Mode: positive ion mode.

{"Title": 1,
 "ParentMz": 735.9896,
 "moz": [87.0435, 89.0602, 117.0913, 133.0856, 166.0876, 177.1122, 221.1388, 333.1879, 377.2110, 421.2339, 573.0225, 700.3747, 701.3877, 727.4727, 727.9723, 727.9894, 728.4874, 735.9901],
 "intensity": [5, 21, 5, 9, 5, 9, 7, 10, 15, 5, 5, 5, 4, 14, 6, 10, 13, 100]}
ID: No formula scored well. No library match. The spectrum may be mixed. Retention 626 s. Energy setting: 15.

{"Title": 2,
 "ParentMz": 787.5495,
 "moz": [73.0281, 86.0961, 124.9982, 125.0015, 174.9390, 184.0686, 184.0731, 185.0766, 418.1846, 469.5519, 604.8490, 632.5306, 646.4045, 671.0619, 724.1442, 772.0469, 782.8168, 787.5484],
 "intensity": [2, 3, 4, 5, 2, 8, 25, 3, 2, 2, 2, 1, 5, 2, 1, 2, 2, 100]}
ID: No formula scored well. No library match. The spectrum may be mixed. Retention 689 s. Energy setting: 15.

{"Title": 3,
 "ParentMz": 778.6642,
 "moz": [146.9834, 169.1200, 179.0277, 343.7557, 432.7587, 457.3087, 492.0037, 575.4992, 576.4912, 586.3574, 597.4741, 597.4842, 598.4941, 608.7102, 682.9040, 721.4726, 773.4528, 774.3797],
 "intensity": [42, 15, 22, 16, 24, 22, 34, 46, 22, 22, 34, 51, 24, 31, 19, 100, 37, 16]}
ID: No formula scored well. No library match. The spectrum may be mixed. Retention 645 s. Energy setting: 15.

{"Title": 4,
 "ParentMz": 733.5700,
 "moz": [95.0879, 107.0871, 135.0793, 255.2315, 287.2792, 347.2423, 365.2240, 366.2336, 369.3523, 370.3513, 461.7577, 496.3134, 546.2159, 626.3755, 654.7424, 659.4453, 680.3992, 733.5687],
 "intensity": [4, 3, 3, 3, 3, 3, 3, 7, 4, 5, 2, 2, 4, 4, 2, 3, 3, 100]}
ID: No formula scored well. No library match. The spectrum may be mixed. Retention 743 s. Energy setting: 15.

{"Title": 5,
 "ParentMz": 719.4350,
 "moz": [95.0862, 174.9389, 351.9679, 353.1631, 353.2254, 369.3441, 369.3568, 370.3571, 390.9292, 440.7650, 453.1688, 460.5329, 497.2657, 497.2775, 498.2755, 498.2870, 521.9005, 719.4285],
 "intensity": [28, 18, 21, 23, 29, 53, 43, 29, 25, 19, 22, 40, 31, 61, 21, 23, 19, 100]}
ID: No formula scored well. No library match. The spectrum may be mixed. Retention 755 s. Energy setting: 15.

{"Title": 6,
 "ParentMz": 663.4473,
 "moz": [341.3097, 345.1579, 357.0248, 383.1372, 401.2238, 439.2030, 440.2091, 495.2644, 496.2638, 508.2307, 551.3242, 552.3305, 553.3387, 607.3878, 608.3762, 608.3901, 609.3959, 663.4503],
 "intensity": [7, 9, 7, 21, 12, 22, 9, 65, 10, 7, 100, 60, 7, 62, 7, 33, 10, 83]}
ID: Likely Tris(2,4-di-tert-butylphenyl)phosphate, CC(C)(C)c1ccc(OP(=O)(Oc2ccc(C(C)(C)C)cc2C(C)(C)C)Oc2ccc(C(C)(C)C)cc2C(C)(C)C)c(C(C)(C)C)c1 (C42H63O4P, [M+H]+). Retention 741 s. Energy setting: 15.

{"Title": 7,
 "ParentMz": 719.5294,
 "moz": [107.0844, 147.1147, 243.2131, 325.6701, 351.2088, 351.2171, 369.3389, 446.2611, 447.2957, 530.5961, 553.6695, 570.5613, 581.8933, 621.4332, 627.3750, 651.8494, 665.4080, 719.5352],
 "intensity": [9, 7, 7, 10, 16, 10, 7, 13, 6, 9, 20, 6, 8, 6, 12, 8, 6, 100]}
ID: No formula scored well. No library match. The spectrum may be mixed. Retention 731 s. Energy setting: 15.

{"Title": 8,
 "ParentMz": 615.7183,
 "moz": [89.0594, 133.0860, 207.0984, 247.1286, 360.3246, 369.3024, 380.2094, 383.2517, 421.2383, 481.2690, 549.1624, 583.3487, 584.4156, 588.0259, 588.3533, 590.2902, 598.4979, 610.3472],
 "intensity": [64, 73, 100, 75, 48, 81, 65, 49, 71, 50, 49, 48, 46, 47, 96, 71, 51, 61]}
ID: No formula scored well. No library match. The spectrum may be mixed. Retention 665 s. Energy setting: 15.

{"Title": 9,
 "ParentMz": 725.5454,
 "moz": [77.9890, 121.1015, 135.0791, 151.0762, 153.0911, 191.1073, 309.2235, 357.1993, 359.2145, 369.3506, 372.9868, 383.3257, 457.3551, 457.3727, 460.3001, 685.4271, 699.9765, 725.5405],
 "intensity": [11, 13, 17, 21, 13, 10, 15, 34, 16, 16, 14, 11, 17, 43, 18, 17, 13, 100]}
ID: No formula scored well. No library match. The spectrum may be mixed. Retention 733 s. Energy setting: 15.

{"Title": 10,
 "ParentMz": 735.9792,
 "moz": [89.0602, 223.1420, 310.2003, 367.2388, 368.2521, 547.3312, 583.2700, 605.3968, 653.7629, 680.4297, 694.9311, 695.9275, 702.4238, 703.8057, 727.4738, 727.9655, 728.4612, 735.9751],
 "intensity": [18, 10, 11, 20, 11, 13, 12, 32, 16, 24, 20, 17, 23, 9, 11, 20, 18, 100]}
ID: No formula scored well. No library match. Retention 673 s. Energy setting: 15.

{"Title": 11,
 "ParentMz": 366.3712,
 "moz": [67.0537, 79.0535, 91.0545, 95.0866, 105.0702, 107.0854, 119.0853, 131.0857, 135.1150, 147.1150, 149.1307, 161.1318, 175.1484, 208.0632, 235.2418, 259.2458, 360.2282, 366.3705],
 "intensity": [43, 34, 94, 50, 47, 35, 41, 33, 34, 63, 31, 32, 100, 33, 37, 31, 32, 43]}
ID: Ion formula probably C24H48NO+. This spectrum alone may not be enough to confirm it. Retention 699 s. Energy setting: 15.

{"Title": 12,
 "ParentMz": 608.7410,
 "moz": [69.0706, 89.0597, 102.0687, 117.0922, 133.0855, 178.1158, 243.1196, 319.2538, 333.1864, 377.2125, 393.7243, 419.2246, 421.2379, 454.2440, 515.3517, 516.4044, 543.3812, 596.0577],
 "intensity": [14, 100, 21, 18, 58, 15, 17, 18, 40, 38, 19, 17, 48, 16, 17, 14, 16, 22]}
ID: No formula scored well. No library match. The spectrum may be mixed. Retention 664 s. Energy setting: 15.

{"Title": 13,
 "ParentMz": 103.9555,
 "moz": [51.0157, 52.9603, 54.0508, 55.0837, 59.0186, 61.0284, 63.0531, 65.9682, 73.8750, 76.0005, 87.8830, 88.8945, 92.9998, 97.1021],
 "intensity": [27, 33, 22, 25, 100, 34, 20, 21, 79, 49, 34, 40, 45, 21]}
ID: No formula scored well. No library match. Retention 643 s. Energy setting: 15.

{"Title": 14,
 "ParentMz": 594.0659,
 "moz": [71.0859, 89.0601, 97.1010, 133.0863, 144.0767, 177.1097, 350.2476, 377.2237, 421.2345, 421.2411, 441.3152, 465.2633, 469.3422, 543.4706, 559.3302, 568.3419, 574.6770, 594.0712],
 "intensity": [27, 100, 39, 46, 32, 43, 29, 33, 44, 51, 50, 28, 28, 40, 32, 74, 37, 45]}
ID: No formula scored well. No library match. The spectrum may be mixed. Retention 665 s. Energy setting: 15.

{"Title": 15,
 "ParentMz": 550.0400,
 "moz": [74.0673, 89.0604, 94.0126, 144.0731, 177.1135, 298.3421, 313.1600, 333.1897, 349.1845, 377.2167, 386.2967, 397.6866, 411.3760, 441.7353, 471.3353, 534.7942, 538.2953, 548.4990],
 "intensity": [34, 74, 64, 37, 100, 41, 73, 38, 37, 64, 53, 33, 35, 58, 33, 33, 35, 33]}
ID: No formula scored well. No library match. The spectrum may be mixed. Retention 669 s. Energy setting: 15.

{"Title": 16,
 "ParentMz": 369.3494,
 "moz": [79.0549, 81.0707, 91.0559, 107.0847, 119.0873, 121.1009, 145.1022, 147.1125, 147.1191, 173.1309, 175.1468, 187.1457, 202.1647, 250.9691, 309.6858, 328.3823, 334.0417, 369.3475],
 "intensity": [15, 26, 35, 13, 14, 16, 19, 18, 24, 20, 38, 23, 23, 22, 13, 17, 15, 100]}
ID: No formula scored well. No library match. Retention 749 s. Energy setting: 15.

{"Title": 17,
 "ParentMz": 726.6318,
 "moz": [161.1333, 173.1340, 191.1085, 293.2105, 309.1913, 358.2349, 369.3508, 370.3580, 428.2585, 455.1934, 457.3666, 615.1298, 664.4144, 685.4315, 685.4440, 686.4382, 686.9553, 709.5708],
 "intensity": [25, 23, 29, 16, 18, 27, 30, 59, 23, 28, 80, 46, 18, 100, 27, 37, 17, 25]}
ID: No formula scored well. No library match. The spectrum may be mixed. Retention 747 s. Energy setting: 15.

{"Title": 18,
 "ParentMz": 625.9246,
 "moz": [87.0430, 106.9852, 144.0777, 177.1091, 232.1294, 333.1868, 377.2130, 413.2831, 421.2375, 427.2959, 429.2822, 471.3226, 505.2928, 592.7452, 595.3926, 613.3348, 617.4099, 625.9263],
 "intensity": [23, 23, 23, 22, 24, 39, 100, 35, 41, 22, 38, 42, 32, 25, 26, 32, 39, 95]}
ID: No formula scored well. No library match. Retention 631 s. Energy setting: 15.

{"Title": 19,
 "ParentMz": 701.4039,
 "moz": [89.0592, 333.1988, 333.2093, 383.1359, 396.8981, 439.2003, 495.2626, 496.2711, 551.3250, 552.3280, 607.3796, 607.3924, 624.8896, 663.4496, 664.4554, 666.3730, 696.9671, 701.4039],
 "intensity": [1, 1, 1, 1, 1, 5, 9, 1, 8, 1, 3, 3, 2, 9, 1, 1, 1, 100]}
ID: Mass differences fit H2O + NH3 to 666.3730. No formula scored well. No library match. Retention 709 s. Energy setting: 15.

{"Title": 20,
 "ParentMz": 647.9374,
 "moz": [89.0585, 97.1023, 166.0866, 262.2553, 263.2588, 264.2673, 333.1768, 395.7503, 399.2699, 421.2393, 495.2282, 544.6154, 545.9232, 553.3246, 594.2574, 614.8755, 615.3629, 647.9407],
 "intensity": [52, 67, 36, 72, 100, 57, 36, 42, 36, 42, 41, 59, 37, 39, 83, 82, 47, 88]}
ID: No formula scored well. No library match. Retention 632 s. Energy setting: 15.

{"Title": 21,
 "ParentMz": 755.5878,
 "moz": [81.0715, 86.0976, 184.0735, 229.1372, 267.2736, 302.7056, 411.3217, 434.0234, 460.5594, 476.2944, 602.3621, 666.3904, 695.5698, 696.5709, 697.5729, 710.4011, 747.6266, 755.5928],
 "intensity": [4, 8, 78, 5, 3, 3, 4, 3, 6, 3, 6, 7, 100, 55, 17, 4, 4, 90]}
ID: Mass differences fit C2H4O2 to 695.5698. No formula scored well. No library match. Retention 641 s. Energy setting: 15.

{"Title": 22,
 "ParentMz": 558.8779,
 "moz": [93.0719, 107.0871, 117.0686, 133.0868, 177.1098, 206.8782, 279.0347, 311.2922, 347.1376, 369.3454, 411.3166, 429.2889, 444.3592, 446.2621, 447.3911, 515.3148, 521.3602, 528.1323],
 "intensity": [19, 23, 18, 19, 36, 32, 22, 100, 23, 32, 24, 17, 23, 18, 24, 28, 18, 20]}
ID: No formula scored well. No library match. The spectrum may be mixed. Retention 644 s. Energy setting: 15.

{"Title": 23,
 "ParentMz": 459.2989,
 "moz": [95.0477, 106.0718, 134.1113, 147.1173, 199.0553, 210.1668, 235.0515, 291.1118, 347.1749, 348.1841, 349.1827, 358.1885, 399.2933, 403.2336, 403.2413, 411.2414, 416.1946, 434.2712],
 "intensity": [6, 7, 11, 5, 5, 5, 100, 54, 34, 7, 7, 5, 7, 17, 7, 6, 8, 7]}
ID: No formula scored well. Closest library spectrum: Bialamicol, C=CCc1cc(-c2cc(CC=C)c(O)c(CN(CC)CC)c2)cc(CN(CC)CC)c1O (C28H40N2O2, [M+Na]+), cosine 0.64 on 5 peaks; too weak to name it. Retention 653 s. Energy setting: 15.

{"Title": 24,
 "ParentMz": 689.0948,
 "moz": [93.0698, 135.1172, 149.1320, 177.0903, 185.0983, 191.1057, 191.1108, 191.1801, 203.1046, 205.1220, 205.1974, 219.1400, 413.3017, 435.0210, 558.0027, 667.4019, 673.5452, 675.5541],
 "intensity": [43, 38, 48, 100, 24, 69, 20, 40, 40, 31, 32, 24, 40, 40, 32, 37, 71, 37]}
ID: No formula scored well. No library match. The spectrum may be mixed. Retention 662 s. Energy setting: 15.

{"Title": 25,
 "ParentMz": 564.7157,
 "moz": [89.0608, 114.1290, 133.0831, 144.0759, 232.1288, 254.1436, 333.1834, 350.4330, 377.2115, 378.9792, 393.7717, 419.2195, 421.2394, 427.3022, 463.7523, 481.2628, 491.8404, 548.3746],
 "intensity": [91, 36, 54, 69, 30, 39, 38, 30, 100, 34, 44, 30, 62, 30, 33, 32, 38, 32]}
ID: No formula scored well. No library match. The spectrum may be mixed. Retention 667 s. Energy setting: 15.

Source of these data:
MS platform: Waters SYNAPT G2-S
